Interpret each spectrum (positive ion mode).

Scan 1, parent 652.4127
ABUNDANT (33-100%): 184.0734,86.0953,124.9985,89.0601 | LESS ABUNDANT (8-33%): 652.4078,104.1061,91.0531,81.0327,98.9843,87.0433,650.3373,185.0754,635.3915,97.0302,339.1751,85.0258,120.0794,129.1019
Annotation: Fragments with one fitting formula: 104.1061 C5H14NO+, 89.0601 C4H9O2+, 87.0433 C4H7O2+, 86.0953 C5H12N+. Commonly read as 104.1061 (choline), 89.0601 (polyethylene glycol unit), though other structures fit. Eluted at 140 s.

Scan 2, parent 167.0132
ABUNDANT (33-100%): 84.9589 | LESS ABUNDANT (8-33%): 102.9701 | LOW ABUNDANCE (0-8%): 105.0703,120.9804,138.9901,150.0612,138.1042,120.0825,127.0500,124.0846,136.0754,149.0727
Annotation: Likely inorganic or metal-containing ion. Eluted at 108 s.

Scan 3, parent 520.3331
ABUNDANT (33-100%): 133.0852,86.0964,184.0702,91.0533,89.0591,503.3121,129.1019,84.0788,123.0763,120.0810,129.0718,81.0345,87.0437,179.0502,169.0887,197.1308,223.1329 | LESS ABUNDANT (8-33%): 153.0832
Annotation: Fragments with one fitting formula: 120.0810 C8H10N+, 91.0533 C7H7+, 89.0591 C4H9O2+, 87.0437 C4H7O2+, 86.0964 C5H12N+. Commonly read as 120.0810 (phenylalanine immonium), 91.0533 (benzyl or tropylium), 89.0591 (polyethylene glycol unit), though other structures fit. Eluted at 140 s.

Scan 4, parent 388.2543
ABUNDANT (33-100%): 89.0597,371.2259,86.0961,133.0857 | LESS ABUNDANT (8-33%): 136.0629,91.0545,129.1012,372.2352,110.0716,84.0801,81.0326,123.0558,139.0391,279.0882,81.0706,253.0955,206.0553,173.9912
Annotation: Precursor loses NH3 to 371.2259. Fragments with one fitting formula: 139.0391 C7H7O3+, 91.0545 C7H7+, 89.0597 C4H9O2+, 86.0961 C5H12N+, 84.0801 C5H10N+, 81.0706 C6H9+. Commonly read as 91.0545 (benzyl or tropylium), 89.0597 (polyethylene glycol unit), 86.0961 (leucine or isoleucine immonium), though other structures fit. Eluted at 137 s.

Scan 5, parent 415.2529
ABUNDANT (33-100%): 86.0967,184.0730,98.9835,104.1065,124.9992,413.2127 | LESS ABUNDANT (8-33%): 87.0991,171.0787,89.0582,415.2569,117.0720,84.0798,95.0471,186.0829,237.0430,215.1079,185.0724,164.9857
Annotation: Fragments with one fitting formula: 104.1065 C5H14NO+, 86.0967 C5H12N+, 84.0798 C5H10N+. Commonly read as 104.1065 (choline), 84.0798 (lysine or pipecolate immonium), though other structures fit. Eluted at 138 s.

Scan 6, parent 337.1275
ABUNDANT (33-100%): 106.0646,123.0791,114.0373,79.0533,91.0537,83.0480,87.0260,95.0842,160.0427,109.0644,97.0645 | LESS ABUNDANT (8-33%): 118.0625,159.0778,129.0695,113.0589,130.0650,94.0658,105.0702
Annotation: Fragments with one fitting formula: 130.0650 C9H8N+, 129.0695 C10H9+, 106.0646 C7H8N+, 105.0702 C8H9+, 94.0658 C6H8N+, 91.0537 C7H7+, 79.0533 C6H7+. Commonly read as 130.0650 (indole methylene), 91.0537 (benzyl or tropylium), though other structures fit. Eluted at 141 s.

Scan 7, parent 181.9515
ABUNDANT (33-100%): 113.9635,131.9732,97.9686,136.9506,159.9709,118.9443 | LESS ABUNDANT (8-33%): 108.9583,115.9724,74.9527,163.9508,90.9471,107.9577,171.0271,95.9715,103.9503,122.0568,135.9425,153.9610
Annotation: Likely inorganic or metal-containing ion. Eluted at 120 s.

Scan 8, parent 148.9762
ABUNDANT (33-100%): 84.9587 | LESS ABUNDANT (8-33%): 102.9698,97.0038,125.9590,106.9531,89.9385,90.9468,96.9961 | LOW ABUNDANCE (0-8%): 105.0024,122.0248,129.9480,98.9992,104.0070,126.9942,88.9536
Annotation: Likely inorganic or metal-containing ion. A better scan would help confirm this. Eluted at 114 s.

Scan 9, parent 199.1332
ABUNDANT (33-100%): 123.0798 [C8H11O+ (C3H8O2 lost)] | LESS ABUNDANT (8-33%): 105.0697 [C8H9+ (C3H10O3 lost)],124.0824,128.1412,83.0327,90.9478,79.0536 [C6H7+],99.0432 [C5H7O2+],108.9563,128.0620,132.9752,84.0802,100.9906,125.9646,107.9462,91.0531 [C7H7+],142.0782,109.0643 [C7H9O+ (C4H10O2 lost)]
Annotation: Best ion formula, uncertain: C11H19O3+. Eluted at 141 s.
Chance of each structure for C11H18O3 [M+H]+: C=CC1(C)CC(O)C2OC(C)(C)OC21: 0.15 | CC1(C)OC2CC3CC(O)CC3C2O1: 0.09 | bis[1-(2-hydroxyethyl)cyclopropyl]methanone, O=C(C1(CCO)CC1)C1(CCO)CC1: 0.05 | none of these: 0.71

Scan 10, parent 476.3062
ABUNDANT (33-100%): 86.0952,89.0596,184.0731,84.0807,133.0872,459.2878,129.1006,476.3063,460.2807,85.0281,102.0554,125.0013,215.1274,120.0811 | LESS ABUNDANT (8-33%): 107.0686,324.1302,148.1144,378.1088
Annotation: Fragments with one fitting formula: 120.0811 C8H10N+, 102.0554 C4H8NO2+, 89.0596 C4H9O2+, 86.0952 C5H12N+, 85.0281 C4H5O2+, 84.0807 C5H10N+. Commonly read as 120.0811 (phenylalanine immonium), 89.0596 (polyethylene glycol unit), 84.0807 (lysine or pipecolate immonium), though other structures fit. Eluted at 138 s.

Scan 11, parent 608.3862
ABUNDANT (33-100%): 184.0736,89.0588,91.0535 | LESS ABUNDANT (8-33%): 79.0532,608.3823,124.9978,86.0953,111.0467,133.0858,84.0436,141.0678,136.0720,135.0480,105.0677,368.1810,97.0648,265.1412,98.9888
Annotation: Fragments with one fitting formula: 133.0858 C6H13O3+, 97.0648 C6H9O+, 91.0535 C7H7+, 89.0588 C4H9O2+, 86.0953 C5H12N+, 84.0436 C4H6NO+, 79.0532 C6H7+. Commonly read as 133.0858 (polyethylene glycol unit), 91.0535 (benzyl or tropylium), 89.0588 (polyethylene glycol unit), though other structures fit. Eluted at 140 s.

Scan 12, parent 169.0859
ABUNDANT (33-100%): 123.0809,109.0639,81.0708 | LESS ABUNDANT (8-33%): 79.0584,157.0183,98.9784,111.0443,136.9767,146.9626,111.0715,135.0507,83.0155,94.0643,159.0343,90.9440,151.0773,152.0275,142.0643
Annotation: C9H13O3+; most likely C9H12O3 as [M+H]+. No structure assigned. Eluted at 139 s.

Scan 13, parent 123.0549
ABUNDANT (33-100%): 123.0555 [precursor],80.0492 [C5H6N+ (HNCO lost)] | LESS ABUNDANT (8-33%): 78.0340 [C5H4N+ (CH3NO lost)] | LOW ABUNDANCE (0-8%): 106.0280 [C6H4NO+ (NH3 lost)],96.0447 [C5H6NO+ (HCN lost)],95.0480,105.9338,96.8856
Annotation: Likely Nicotinamide, NC(=O)c1cccnc1 (C6H6N2O, [M+H]+). Class: Pyridines and derivatives. Eluted at 103 s.
Chance of each structure for C6H6N2O [M+H]+: Nicotinamide, NC(=O)c1cccnc1: 0.89 | none of these: 0.11

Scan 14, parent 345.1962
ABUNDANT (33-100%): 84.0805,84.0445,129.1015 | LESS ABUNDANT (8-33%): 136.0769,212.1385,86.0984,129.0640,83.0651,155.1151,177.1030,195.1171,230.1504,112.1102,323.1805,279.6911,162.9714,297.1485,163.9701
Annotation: Fragments with one fitting formula: 84.0805 C5H10N+, 84.0445 C4H6NO+. Commonly read as 84.0805 (lysine or pipecolate immonium), 84.0445 (glutamate or glutamine fragment), though other structures fit. Eluted at 132 s.

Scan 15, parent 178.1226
ABUNDANT (33-100%): 91.0537 [C7H7+ (C4H9NO lost)],119.0488 [C8H7O+ (C3H9N lost)] | LESS ABUNDANT (8-33%): 178.1242 | LOW ABUNDANCE (0-8%): 92.0579
Annotation: Ion formula C11H16NO+; adduct and structure open. A better scan would help confirm this. Eluted at 132 s.
Chance of each structure for C11H16NO [M]+: (2-formylphenyl)methyl-trimethylazanium, C[N+](C)(C)Cc1ccccc1C=O: 0.18 | trimethyl(phenacyl)azanium, C[N+](C)(C)CC(=O)c1ccccc1: 0.16 | trimethyl-(4-methylbenzoyl)azanium, Cc1ccc(C(=O)[N+](C)(C)C)cc1: 0.10 | none of these: 0.56

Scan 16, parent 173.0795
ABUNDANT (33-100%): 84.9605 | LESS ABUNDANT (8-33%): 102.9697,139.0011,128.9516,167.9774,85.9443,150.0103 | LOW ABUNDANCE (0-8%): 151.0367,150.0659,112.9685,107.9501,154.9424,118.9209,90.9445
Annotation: Likely inorganic or metal-containing ion. Eluted at 99 s.

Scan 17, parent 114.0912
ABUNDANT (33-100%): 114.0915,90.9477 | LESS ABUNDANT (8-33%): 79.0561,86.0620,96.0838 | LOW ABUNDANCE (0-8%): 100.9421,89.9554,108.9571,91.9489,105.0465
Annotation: Ion formula C6H12NO+; adduct and structure open. A better scan would help confirm this. Eluted at 135 s.

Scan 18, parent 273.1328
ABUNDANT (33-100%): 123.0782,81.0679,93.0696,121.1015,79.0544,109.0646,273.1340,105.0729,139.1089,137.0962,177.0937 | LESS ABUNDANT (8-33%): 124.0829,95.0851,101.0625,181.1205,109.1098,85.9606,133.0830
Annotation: Precursor loses C6H12O6 to 93.0696. Fragments with one fitting formula: 137.0962 C9H13O+, 121.1015 C9H13+, 95.0851 C7H11+, 93.0696 C7H9+, 79.0544 C6H7+. Eluted at 139 s.

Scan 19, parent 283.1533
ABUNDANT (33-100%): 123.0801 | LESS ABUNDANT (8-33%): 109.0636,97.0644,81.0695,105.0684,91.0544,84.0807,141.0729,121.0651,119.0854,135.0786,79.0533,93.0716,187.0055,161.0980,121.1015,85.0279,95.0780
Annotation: Fragments with one fitting formula: 121.1015 C9H13+, 121.0651 C8H9O+, 119.0854 C9H11+, 91.0544 C7H7+, 85.0279 C4H5O2+, 84.0807 C5H10N+, 81.0695 C6H9+, 79.0533 C6H7+. Commonly read as 91.0544 (benzyl or tropylium), 84.0807 (lysine or pipecolate immonium), though other structures fit. Eluted at 141 s.

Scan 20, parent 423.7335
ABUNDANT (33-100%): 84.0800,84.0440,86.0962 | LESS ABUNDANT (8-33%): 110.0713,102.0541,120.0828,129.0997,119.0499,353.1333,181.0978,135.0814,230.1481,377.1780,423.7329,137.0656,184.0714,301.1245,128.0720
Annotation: Fragments with one fitting formula: 102.0541 C4H8NO2+, 86.0962 C5H12N+, 84.0800 C5H10N+, 84.0440 C4H6NO+. Commonly read as 84.0800 (lysine or pipecolate immonium), 84.0440 (glutamate or glutamine fragment), though other structures fit. Eluted at 134 s.

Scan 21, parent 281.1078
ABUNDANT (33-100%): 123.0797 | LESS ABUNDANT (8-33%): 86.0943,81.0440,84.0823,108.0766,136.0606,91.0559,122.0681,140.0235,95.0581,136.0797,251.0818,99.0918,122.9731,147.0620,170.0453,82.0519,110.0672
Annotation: Fragments with one fitting formula: 99.0918 C5H11N2+, 81.0440 C4H5N2+. Eluted at 133 s.

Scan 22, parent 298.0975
ABUNDANT (33-100%): 136.0624 [C7H8N2O+•] | LESS ABUNDANT (8-33%): 110.0721,141.0756 [C5H9N4O+],137.0633,119.0364 [C7H5NO+•],84.0799 [C5H10N+],165.0871,94.0666,123.0905 [C7H11N2+],145.1004,105.0315,129.0996 | LOW ABUNDANCE (0-8%): 95.0542,81.0405,179.0722,83.0831,181.0792 [C9H13N2S+],187.0302
Annotation: C11H16N5O3S+; most likely C11H15N5O3S as [M+H]+. No structure assigned. A better scan would help confirm this. Eluted at 135 s.

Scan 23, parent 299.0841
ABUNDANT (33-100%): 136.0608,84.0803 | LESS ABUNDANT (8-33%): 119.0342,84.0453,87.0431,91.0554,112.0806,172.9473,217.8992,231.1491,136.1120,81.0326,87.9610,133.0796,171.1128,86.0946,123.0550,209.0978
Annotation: Fragments with one fitting formula: 87.0431 C4H7O2+, 84.0803 C5H10N+. Commonly read as 84.0803 (lysine or pipecolate immonium), though other structures fit. Eluted at 131 s.

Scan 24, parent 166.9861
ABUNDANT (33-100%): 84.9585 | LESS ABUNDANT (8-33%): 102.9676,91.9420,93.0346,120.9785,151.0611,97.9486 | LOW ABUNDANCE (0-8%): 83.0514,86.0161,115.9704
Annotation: Likely inorganic or metal-containing ion. Eluted at 109 s.

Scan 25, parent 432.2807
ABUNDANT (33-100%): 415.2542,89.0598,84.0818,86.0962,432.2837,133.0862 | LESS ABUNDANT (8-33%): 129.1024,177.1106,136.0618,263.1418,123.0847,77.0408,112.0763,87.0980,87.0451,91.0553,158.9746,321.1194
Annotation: Best ion formula, uncertain: C18H42NO10+. The call may need more than this one scan. Eluted at 137 s.

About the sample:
Species: Mus musculus
MS platform: maXis
Study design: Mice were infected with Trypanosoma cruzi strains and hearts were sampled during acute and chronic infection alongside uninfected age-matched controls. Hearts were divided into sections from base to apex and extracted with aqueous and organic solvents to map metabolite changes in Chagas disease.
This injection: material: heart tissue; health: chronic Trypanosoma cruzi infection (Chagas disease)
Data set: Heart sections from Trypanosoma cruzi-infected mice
